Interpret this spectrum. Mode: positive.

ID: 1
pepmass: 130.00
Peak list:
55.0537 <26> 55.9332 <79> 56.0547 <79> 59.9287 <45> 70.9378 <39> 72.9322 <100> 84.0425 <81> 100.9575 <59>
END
Likely inorganic or metal-containing ion. It comes off at 209 s.

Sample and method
Organism: Mus musculus
Instrument: ABI Sciex 5600 TripleTOF
This injection: genotype: wild type; treatment: untreated control; material: serum; chromatography: Reversed phase; ACQUITY UPLC BEH C18 (100 x 2.1mm,1.7um)
Title: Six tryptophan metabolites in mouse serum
